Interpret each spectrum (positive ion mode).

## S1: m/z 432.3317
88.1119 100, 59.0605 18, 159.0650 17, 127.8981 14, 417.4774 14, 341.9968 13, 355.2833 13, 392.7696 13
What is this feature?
Ranked ion formulas (unconfirmed): C23H46NO6+ (score 0.50, explains 48%). Top candidate: [M+H]+ of C23H45NO6. Assuming C23H46NO6+: assigned ions: 355.2833 C21H39O4+, 159.0650 C7H11O4+, 88.1119 C5H14N+. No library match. The spectrum may be mixed. Observed at 18.6 min. CE 30.

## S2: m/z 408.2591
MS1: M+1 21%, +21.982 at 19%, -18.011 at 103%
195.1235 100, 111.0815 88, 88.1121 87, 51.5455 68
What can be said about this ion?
Best ion formula, uncertain: C19H38NO8+. This scan alone may not settle the call. Observed at 18.6 min. CE 30.

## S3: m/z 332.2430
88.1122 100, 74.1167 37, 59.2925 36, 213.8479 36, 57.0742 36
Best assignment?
Best ion formula, uncertain: C17H34NO5+. Much of the strong signal is not assigned to this ion. The spectrum may be mixed. Observed at 18.6 min. CE 30.

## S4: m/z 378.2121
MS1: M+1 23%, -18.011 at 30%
88.1118 100, 57.0333 57 (C3H5O+), 98.1325 55, 71.0488 54 (C4H7O+)
Which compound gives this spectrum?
Ion formula C17H32NO8+; adduct and structure open. This scan alone may not settle the call. Estimated probability 0.94. Observed at 18.6 min. CE 30.

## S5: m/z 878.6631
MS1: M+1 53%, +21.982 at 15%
737.6494 100, 453.4323 99 (C32H55N+•), 184.0746 57 (C12H10NO+), 380.1856 48 (C23H26NO4+)
Annotation?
Best ion formula, uncertain: C51H93NO8P+. Likely class: Glycerophospholipids. Estimated probability 0.78. Observed at 18.6 min. CE 30.

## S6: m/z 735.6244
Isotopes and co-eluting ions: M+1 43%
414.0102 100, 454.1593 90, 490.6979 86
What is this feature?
Best ion formula, uncertain: C44H83N2O6+. This ion alone may not settle the call. Much of the strong signal is not assigned to this ion. Observed at 18.6 min. CE 30.

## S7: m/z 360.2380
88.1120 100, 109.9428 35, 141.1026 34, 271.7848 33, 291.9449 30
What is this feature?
Best ion formula, uncertain: C18H34NO6+. This scan alone may not settle the call. Much of the strong signal is not assigned to this ion. The spectrum may be mixed. Observed at 18.6 min. CE 30.

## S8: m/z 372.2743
88.1119 100 (C5H14N+), 79.0458 15, 52.9778 15, 90.9625 14, 85.9745 13
Which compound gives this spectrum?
Best ion formula, uncertain: C20H38NO5+. This scan alone may not settle the call. Estimated probability 0.88. The spectrum may be mixed. Observed at 18.6 min. CE 30.
Candidates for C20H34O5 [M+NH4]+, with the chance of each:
PGD1, CCCCCC(O)C=CC1C(=O)CC(O)C1CCCCCCC(=O)O (0.21)
alprostadil, CCCCCC(O)C=CC1C(O)CC(=O)C1CCCCCCC(=O)O (0.03)
not listed (0.76)

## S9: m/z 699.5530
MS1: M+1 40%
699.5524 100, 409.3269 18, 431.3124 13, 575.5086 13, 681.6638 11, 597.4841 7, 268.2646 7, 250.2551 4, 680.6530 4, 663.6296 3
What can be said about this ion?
Ion formula C42H76NaO6+; adduct and structure open. This ion alone may not settle the call. Observed at 18.6 min. CE 30.

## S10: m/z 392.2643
149.0231 100 (C8H5O3+), 150.0266 42, 88.1118 16 (C5H14N+), 71.0852 15 (C5H11+), 57.0698 13 (C4H9+), 167.0342 11 (C8H7O4+), 168.0374 5, 74.0963 4 (C4H12N+)
Which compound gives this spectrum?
Best ion formula, uncertain: C19H38NO7+. This ion alone may not settle the call. Estimated probability 0.78. The spectrum may be mixed. Observed at 18.6 min. CE 30.

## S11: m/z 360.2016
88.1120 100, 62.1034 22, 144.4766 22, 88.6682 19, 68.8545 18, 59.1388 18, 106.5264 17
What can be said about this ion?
Best ion formula, uncertain: C17H30NO7+. This ion alone may not settle the call. Much of the strong signal is not assigned to this ion. The spectrum may be mixed. Observed at 18.6 min. CE 30.

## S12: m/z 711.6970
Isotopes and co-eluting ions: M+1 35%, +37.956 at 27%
88.1119 100 (C5H14N+), 408.8976 73
Best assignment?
Tentatively the lipid Cer 44:1;O3 (C44H87NO4, [M+NH4]+). This scan alone may not settle the call. Estimated probability 0.67. Observed at 18.6 min. CE 30.

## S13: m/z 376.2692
88.1119 100 (C5H14N+), 59.0603 26, 74.0964 18 (C4H12N+), 99.0435 17 (C5H7O2+)
What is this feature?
Ion formula C19H38NO6+; adduct and structure open. This scan alone may not settle the call. Estimated probability 0.93. The spectrum may be mixed. Observed at 18.6 min. CE 30.

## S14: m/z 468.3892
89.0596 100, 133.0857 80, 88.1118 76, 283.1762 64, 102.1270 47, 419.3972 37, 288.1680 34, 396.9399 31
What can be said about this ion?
Best ion formula, uncertain: C24H54NO7+. Estimated probability 0.55. The spectrum may be mixed. Observed at 18.6 min. CE 30.

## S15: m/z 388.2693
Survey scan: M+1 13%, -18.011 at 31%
88.1119 100 (C5H14N+), 102.1275 17 (C6H16N+), 59.0602 13, 130.9263 10, 219.0366 10, 209.9286 10, 129.0523 10, 226.2159 10 (C14H28NO+), 264.0608 10, 239.8166 10
What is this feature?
Best ion formula, uncertain: C20H38NO6+. This scan alone may not settle the call. Estimated probability 0.77. Observed at 18.6 min. CE 30.

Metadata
Source: Caenorhabditis elegans
Acquired on: Thermo Orbitrap ID-X Tribrid
Medium: NGM plates with OP50, 51 mM NaCl
Material: whole worms (day 1 adults)
Time: day 1 adult
Genotype: osm-8(dr170) mutant
Method: positive mode lipidomics, C18
Sample: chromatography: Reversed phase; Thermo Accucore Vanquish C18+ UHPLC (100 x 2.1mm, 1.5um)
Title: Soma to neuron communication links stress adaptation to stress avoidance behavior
